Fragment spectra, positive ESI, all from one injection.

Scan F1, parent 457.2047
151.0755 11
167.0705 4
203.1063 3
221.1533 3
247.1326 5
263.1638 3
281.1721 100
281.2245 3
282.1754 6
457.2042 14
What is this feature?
Best ion formula, uncertain: C20H34NaO10+. Confidence 0.66. Eluted at 191 s.
Peak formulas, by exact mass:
  151.0755 = C9H11O2+
  247.1326 = C15H19O3+
  281.1721 = C14H26NaO4+ (loss of C6H8O6)
  457.2042 = C20H34NaO10+ (precursor)

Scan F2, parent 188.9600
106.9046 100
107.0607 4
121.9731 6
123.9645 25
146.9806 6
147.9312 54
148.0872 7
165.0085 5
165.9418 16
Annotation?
Likely inorganic or metal-containing ion. Confidence 0.80. Eluted at 428 s.

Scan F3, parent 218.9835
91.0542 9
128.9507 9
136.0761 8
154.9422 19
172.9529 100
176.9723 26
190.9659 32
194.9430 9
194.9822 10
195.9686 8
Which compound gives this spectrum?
Likely inorganic or metal-containing ion. Confidence 0.80. Eluted at 485 s.

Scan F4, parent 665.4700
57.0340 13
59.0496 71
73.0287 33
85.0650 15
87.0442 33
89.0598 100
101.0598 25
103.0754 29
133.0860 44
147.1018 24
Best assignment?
Fragments with one fitting formula: 147.1018 C7H15O3+, 89.0598 C4H9O2+, 87.0442 C4H7O2+, 85.0650 C5H9O+, 73.0287 C3H5O2+, 59.0496 C3H7O+, 57.0340 C3H5O+. Eluted at 319 s.

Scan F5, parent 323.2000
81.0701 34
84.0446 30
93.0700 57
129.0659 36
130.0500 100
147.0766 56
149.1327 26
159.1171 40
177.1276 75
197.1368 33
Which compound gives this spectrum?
Fragments with one fitting formula: 159.1171 C12H15+, 149.1327 C11H17+, 147.0766 C5H11N2O3+, 93.0700 C7H9+, 84.0446 C4H6NO+, 81.0701 C6H9+. Eluted at 220 s.

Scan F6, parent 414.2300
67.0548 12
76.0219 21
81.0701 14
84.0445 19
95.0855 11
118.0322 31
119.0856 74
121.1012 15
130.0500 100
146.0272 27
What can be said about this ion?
Best ion formula, uncertain: C21H36NO5S+. Class: Carboxylic acids and derivatives. Confidence 0.60. Eluted at 304 s.
Peak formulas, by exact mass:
  67.0548 = C5H7+
  76.0219 = C2H6NS+
  81.0701 = C6H9+
  84.0445 = C4H6NO+
  95.0855 = C7H11+
  118.0322 = C4H8NOS+
  119.0856 = C9H11+
  121.1012 = C9H13+
  130.0500 = C5H8NO3+
  146.0272 = C5H8NO2S+

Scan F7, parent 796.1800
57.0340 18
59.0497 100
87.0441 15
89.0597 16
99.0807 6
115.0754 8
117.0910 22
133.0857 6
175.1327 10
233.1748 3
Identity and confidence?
Fragments with one fitting formula: 99.0807 C6H11O+, 89.0597 C4H9O2+, 87.0441 C4H7O2+, 59.0497 C3H7O+, 57.0340 C3H5O+. Eluted at 429 s.

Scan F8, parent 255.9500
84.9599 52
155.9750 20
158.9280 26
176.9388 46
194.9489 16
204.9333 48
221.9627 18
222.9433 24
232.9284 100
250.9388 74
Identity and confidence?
Likely inorganic or metal-containing ion. Confidence 0.80. Eluted at 468 s.

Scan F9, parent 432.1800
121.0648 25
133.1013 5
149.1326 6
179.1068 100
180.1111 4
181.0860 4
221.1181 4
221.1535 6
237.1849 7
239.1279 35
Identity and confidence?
Ranked ion formulas (unconfirmed): C26H26NO5+, score 0.66; C18H30N3O7S+, score 0.25. Assuming C26H26NO5+: main product ions: 239.1279 C13H19O4+, 181.0860 C10H13O3+, 179.1068 C11H15O2+, 149.1326 C11H17+, 133.1013 C10H13+, 121.0648 C8H9O+. Eluted at 184 s.

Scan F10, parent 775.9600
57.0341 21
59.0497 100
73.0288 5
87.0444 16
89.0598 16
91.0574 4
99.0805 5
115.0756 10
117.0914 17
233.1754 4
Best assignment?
Fragments with one fitting formula: 117.0914 C6H13O2+, 115.0756 C6H11O2+, 89.0598 C4H9O2+, 87.0444 C4H7O2+, 59.0497 C3H7O+, 57.0341 C3H5O+. Eluted at 448 s.

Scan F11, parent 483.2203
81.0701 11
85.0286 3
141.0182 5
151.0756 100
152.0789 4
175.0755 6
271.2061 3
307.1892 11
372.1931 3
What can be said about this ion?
Best ion formula, uncertain: C22H36NaO10+. This ion alone may not settle the call. Confidence 0.51. Eluted at 226 s.
Peak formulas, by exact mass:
  81.0701 = C6H9+
  141.0182 = C6H5O4+
  151.0756 = C9H11O2+
  175.0755 = C11H11O2+
  307.1892 = C16H28NaO4+ (loss of C6H8O6)

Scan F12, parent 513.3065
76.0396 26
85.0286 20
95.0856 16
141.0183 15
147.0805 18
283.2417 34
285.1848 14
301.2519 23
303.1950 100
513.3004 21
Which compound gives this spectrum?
Fragments with one fitting formula: 95.0856 C7H11+, 85.0286 C4H5O2+, 76.0396 C2H6NO2+. Eluted at 233 s.

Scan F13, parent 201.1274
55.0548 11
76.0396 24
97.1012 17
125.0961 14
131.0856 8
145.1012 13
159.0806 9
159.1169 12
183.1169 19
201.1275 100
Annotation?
Composition C14H17O+; not identified further. Confidence 1.00. Eluted at 184 s.
Peak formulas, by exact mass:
  55.0548 = C4H7+ (loss of C10H10O)
  97.1012 = C7H13+ (loss of C7H4O)
  125.0961 = C8H13O+ (loss of C6H4)
  131.0856 = C10H11+ (loss of C4H6O)
  145.1012 = C11H13+ (loss of C3H4O)
  159.0806 = C11H11O+ (loss of C3H6)
  159.1169 = C12H15+ (loss of C2H2O)
  183.1169 = C14H15+ (loss of H2O)
  201.1275 = C14H17O+ (precursor)

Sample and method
Sample origin: Homo sapiens
MS platform: Q Exactive
Preparation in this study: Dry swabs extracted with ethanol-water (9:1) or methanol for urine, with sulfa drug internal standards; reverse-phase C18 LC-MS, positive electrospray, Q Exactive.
Run details: material: urine; method: C18 positive ESI, Q Exactive; extract: methanol; clinical group: healthy
Title: Amerindians UrbanizationGradient
